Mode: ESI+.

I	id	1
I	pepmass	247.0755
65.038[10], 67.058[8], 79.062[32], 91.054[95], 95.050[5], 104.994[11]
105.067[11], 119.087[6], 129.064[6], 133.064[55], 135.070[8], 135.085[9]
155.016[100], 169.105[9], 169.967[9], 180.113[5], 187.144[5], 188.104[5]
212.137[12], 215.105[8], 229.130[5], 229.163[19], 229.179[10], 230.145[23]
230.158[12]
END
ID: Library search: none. No formula scored well. By mass alone: 91.054 C7H7+, 65.038 C5H5+. Possible markers: 91.054 (benzyl or tropylium). Observed at 0.6 min.

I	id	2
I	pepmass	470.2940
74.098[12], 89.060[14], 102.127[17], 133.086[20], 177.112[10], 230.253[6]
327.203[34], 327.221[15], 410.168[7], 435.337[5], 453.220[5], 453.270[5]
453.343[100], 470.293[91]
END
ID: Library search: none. No formula scored well. By mass alone: 133.086 C6H13O3+, 102.127 C6H16N+, 89.060 C4H9O2+. Possible markers: 133.086 (polyethylene glycol unit). Observed at 0.9 min.

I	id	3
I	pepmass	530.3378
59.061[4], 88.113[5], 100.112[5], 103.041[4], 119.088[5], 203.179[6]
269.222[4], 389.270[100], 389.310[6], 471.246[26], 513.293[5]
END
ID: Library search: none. No formula scored well. By mass alone: 100.112 C6H14N+, 88.113 C5H14N+. Observed at 1.4 min.

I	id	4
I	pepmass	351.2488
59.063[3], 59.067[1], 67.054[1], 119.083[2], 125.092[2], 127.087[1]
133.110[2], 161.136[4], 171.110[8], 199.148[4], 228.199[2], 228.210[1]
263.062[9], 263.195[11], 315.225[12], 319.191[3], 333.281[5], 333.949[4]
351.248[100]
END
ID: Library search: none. No formula scored well. By mass alone: 127.087 C6H11N2O+, 67.054 C5H7+. Observed at 1.4 min.

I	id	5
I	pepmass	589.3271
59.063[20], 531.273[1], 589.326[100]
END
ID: Tentative composition C35H45N2O6+. Another ion of the same compound would help confirm this. Observed at 2.2 min.

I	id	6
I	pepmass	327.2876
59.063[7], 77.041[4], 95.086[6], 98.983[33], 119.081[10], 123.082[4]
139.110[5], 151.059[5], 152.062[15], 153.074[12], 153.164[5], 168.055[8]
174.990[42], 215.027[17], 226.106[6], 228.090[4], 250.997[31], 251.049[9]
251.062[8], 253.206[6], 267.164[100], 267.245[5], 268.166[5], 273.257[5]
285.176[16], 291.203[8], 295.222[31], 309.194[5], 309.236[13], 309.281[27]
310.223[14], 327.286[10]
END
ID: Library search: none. No formula scored well. By mass alone: 119.081 C4H11N2O2+, 95.086 C7H11+. Observed at 1.6 min.

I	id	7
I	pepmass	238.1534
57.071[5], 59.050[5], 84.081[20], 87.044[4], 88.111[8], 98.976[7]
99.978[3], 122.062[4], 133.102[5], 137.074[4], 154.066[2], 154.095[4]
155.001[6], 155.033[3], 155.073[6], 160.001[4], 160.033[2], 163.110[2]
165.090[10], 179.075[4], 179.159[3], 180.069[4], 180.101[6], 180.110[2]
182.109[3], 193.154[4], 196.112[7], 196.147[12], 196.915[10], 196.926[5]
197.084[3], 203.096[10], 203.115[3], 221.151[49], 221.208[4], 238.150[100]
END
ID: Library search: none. No formula scored well. By mass alone: 88.111 C5H14N+, 87.044 C4H7O2+, 84.081 C5H10N+, 57.071 C4H9+. Possible markers: 84.081 (lysine or pipecolate immonium). Observed at 0.1 min.

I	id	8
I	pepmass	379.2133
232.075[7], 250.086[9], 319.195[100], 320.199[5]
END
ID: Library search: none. Ranked ion formulas (unconfirmed): C22H27N4O2+ 0.58. Top candidate: [M+H]+ of C22H26N4O2. Under C22H27N4O2+: fragment formulas: 250.086 C16H12NO2+, 232.075 C16H10NO+. Observed at 1.9 min.

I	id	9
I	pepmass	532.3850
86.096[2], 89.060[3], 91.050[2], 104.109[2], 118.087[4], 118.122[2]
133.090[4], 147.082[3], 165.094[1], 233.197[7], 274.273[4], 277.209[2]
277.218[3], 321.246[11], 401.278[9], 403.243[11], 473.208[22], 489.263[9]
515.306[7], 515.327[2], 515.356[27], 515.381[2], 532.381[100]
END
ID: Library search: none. No formula scored well. By mass alone: 118.122 C6H16NO+, 118.087 C5H12NO2+, 89.060 C4H9O2+, 86.096 C5H12N+. Observed at 1.1 min.

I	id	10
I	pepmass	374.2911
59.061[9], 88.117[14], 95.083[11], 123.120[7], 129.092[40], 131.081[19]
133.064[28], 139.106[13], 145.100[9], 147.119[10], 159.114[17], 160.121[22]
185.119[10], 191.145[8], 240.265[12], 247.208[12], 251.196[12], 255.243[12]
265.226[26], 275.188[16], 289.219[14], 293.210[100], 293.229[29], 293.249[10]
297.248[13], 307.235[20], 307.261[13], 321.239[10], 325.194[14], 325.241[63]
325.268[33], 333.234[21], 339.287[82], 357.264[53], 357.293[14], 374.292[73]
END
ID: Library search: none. No formula scored well. Neutral losses: NH3 to 357.264. By mass alone: 131.081 C5H11N2O2+, 129.092 C7H13O2+, 59.061 C2H7N2+. Observed at 1.4 min.

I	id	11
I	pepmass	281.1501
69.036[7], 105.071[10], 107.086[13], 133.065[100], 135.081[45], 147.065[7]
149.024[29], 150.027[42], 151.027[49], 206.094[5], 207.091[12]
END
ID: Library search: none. No formula scored well. By mass alone: 135.081 C9H11O+, 107.086 C8H11+. Observed at 0.9 min.

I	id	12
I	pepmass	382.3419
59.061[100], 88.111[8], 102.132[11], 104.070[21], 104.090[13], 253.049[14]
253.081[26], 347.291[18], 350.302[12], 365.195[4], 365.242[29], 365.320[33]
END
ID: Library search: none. No formula scored well. By mass alone: 104.070 C4H10NO2+, 88.111 C5H14N+, 59.061 C2H7N2+. Observed at 2.0 min.

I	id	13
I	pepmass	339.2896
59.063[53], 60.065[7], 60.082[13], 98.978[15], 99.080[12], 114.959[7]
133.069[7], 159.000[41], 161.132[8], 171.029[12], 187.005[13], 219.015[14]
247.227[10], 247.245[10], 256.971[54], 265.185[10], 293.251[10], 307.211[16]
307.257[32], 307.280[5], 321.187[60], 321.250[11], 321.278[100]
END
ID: Tentative composition C21H39O3+. Observed at 1.9 min.

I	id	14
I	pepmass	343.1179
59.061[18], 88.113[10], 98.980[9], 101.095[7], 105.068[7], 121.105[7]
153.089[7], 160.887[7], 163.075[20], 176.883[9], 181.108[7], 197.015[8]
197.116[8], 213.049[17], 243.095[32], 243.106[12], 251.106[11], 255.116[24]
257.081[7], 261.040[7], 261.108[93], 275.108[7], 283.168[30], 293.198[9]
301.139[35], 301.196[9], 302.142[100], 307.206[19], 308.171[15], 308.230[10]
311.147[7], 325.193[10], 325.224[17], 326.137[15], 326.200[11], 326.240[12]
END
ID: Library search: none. No formula scored well. By mass alone: 88.113 C5H14N+, 59.061 C2H7N2+. Observed at 0.5 min.

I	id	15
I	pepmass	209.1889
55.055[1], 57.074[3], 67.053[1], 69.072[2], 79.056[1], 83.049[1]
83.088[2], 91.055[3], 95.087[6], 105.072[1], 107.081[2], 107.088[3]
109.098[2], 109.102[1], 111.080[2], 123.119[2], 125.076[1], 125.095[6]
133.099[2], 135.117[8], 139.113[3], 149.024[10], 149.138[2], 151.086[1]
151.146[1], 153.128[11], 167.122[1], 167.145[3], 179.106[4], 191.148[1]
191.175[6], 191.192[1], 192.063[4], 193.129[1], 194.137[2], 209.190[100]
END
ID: Ion formula C14H25O+; adduct and structure open. Another ion of the same compound would help confirm this. Observed at 0.8 min.

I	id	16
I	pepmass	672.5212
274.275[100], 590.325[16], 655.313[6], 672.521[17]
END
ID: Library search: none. Ranked ion formulas (unconfirmed): C41H70NO6+ 0.09. Observed at 1.2 min.

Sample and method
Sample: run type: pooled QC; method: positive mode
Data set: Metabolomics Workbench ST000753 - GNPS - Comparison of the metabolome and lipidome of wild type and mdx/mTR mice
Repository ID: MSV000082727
